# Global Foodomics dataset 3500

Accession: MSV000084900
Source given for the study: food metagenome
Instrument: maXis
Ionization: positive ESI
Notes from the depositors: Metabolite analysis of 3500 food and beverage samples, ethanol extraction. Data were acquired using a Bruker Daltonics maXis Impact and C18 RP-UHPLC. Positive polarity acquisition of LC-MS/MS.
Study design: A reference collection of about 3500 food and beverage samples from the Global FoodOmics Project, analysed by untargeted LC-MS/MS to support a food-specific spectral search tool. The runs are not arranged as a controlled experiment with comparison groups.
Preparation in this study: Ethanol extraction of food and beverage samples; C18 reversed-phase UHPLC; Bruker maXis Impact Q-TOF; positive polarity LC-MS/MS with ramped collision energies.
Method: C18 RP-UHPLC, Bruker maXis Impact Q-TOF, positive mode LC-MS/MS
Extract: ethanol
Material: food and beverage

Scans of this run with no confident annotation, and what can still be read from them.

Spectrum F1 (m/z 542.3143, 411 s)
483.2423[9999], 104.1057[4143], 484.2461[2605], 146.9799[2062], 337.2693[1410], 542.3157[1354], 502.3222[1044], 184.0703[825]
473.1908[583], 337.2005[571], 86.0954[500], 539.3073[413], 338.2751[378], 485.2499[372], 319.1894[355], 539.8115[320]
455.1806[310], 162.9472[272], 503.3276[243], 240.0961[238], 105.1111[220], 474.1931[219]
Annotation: Losses from the precursor: C3H9N to 483.2423. Small ions: 104.1057 C5H14NO+, 86.0954 C5H12N+. Often a marker: 104.1057 (choline); isomers are possible. No formula scored well. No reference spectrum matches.

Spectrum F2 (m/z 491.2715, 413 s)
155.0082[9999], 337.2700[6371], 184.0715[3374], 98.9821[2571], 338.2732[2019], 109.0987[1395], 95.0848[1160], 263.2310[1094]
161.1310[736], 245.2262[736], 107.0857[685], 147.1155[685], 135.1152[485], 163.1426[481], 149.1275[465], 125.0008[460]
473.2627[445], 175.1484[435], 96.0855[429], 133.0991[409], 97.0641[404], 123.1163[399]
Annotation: Small ions: 107.0857 C8H11+, 95.0848 C7H11+. No formula scored well. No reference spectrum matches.

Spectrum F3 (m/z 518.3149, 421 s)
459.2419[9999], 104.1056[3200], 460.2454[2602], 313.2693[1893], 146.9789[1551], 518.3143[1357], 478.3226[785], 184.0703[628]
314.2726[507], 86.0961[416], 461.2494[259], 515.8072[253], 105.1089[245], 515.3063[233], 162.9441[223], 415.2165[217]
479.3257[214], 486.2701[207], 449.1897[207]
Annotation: Ion formula probably C22H48NO12+. The call may need more than this one scan. Estimated probability 0.50.
Peak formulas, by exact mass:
- 518.3143: C22H48NO12+ (precursor)
- 459.2419: C19H39O12+
